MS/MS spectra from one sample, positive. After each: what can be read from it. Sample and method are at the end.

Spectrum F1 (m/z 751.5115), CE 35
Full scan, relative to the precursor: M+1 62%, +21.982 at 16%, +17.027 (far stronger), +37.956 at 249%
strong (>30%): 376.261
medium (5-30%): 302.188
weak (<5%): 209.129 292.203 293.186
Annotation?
Tentative composition C42H67N6O6+. Class: Benzene and substituted derivatives. (p = 0.81). Observed at 73 s.
Annotated peaks: 302.188: C17H24N3O2+; 376.261: C21H34N3O3+

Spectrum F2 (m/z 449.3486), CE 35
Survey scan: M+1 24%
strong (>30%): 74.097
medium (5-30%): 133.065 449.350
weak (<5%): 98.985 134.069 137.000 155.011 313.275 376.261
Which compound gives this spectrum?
Ranked ion formulas (unconfirmed): C25H45N4O3+, score 0.85. The first would be C25H44N4O3 as [M+H]+. If C25H45N4O3+: main product ions: 133.065 C9H9O+, 74.097 C4H12N+. Observed at 73 s.

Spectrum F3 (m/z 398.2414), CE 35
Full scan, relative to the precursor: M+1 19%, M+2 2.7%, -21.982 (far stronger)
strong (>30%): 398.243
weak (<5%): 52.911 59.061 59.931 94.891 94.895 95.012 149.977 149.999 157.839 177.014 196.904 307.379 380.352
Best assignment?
The ion is C21H33N3NaO3+. Another ion of the same compound would help confirm this. Observed at 73 s.

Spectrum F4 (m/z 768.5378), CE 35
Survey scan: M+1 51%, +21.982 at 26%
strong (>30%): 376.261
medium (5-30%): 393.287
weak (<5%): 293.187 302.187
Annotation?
Tentative composition C42H70N7O6+. Another ion of the same compound would help confirm this. (p = 0.70). Observed at 74 s.
Annotated peaks: 302.187: C17H24N3O2+; 376.261: C21H34N3O3+; 393.287: C21H37N4O3+

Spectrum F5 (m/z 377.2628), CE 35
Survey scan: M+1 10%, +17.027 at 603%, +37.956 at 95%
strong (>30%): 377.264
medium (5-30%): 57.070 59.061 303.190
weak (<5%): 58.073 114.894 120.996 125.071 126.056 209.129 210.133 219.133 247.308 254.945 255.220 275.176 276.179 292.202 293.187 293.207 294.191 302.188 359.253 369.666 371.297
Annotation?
The ion is C21H34N3O3+. What was isolated is the M+1 isotope of that ion. Observed at 76 s.

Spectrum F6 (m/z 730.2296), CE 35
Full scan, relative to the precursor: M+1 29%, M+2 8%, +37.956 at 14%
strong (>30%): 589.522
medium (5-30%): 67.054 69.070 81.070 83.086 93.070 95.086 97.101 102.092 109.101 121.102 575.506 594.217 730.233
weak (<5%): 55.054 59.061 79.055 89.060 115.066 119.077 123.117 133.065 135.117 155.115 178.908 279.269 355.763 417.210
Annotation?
By mass alone: 121.102 C9H13+, 109.101 C8H13+, 102.092 C5H12NO+, 97.101 C7H13+, 95.086 C7H11+, 93.070 C7H9+, 83.086 C6H11+, 81.070 C6H9+, 69.070 C5H9+, 67.054 C5H7+. Observed at 76 s.

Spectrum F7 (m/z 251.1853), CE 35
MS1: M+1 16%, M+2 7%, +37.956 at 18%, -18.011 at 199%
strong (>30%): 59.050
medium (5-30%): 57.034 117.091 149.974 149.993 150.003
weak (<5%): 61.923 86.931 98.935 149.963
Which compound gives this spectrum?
Tentatively Tetrapropylene glycol, CC(O)COC(C)COC(C)COC(C)CO (C12H26O5, [M+H]+). Class: Organooxygen compounds. (p = 0.51). Observed at 77 s.
Ranked candidates for C12H26O5 [M+H]+: 0.51 Tetrapropylene glycol, CC(O)COC(C)COC(C)COC(C)CO; 0.06 CC(O)COC(C)COCC(C)OCC(C)O; 0.05 1-[2-[2-(2-hydroxypropoxy)propoxy]propoxy]propan-2-ol, CC(O)COCC(C)OCC(C)OCC(C)O; 0.05 CC(O)COCC(C)OC(C)COCC(C)O; 0.05 3-[3-[3-(3-hydroxypropoxy)propoxy]propoxy]propan-1-ol, OCCCOCCCOCCCOCCCO; 0.28 something else
Annotated peaks: 57.034: C3H5O+; 59.050: C3H7O+; 117.091: C6H13O2+

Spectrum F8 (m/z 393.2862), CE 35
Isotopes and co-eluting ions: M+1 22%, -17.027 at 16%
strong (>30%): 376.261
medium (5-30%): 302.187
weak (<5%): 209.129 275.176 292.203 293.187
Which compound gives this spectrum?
Tentatively CC(C)(C)C(=O)Nc1cc(NC(=O)C(C)(C)C)cc(NC(=O)C(C)(C)C)c1 (C21H33N3O3, [M+NH4]+). Class: Benzene and substituted derivatives. (p = 0.66). Observed at 77 s.
Ranked candidates for C21H33N3O3 [M+NH4]+: 0.66 CC(C)(C)C(=O)Nc1cc(NC(=O)C(C)(C)C)cc(NC(=O)C(C)(C)C)c1; 0.05 N-[3,5-bis(2-methylbutanoylamino)phenyl]-2-methylbutanamide, CCC(C)C(=O)Nc1cc(NC(=O)C(C)CC)cc(NC(=O)C(C)CC)c1; 0.29 something else
Annotated peaks: 376.261: C21H34N3O3+ (loss of NH3)

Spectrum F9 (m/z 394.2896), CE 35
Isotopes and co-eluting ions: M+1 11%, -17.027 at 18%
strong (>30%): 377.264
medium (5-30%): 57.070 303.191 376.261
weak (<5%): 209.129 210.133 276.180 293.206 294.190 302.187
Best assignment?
Tentative composition C21H37N4O3+. What was isolated is the M+1 isotope of that ion. Observed at 77 s.

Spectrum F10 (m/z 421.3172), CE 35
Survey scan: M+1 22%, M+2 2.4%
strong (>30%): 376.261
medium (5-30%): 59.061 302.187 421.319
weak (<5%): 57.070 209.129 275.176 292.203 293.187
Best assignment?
Ranked ion formulas (unconfirmed): C23H41N4O3+, score 0.85. The first would be C23H40N4O3 as [M+H]+. If C23H41N4O3+: fragment formulas: 376.261 C21H34N3O3+, 209.129 C11H17N2O2+, 59.061 C2H7N2+, 57.070 C4H9+. Precursor loses C2H7N to 376.261. Observed at 78 s.

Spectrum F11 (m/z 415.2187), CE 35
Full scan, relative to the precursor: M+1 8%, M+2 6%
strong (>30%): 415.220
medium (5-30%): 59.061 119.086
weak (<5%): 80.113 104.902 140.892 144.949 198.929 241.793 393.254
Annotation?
By mass alone: 119.086 C9H11+, 59.061 C2H7N2+. Observed at 78 s.

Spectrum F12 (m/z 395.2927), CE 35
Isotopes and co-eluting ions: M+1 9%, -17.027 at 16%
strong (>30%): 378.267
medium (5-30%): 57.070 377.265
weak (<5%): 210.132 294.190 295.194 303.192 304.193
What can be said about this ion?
Precursor loses NH3 to 378.267. By mass alone: 57.070 C4H9+. Observed at 78 s.

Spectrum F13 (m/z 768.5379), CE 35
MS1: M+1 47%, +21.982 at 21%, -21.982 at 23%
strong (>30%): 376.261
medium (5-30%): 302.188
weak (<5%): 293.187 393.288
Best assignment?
Tentative composition C42H70N7O6+. Another ion of the same compound would help confirm this. (p = 0.68). Observed at 78 s.
Annotated peaks: 302.188: C17H24N3O2+; 376.261: C21H34N3O3+

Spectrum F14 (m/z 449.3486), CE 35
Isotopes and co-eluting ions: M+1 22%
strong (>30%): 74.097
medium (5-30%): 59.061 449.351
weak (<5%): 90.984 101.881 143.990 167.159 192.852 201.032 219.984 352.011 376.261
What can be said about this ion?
Ranked ion formulas (unconfirmed): C25H45N4O3+, score 0.66. The first would be C25H44N4O3 as [M+H]+. If C25H45N4O3+: fragment formulas: 74.097 C4H12N+, 59.061 C2H7N2+. Observed at 78 s.

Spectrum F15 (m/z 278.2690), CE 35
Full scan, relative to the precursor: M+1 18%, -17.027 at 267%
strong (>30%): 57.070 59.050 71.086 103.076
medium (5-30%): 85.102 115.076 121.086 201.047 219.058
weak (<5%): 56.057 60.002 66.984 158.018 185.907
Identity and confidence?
Tentatively 1-[2-(2-methoxyethoxy)ethoxy]decane, CCCCCCCCCCOCCOCCOC or a related isomer (C15H32O3, [M+NH4]+). Class: Organooxygen compounds. (p = 0.52). Observed at 78 s.
Ranked candidates for C15H32O3 [M+NH4]+: 0.52 1-[2-(2-methoxyethoxy)ethoxy]decane, CCCCCCCCCCOCCOCCOC; 0.04 2-(1-decoxypropan-2-yloxy)ethanol, CCCCCCCCCCOCC(C)OCCO; 0.44 something else
Annotated peaks: 57.070: C4H9+; 59.050: C3H7O+; 71.086: C5H11+; 85.102: C6H13+; 103.076: C5H11O2+; 115.076: C6H11O2+; 121.086: C5H13O3+

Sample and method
Species: Vibrio cholerae
Acquired on: Thermo Fusion Orbitrap
Genotype: wild type
Strain: N16961 background
Method: hilic pos
Material: bacterial cells
Sample: sample source: Bacterial origin
Project: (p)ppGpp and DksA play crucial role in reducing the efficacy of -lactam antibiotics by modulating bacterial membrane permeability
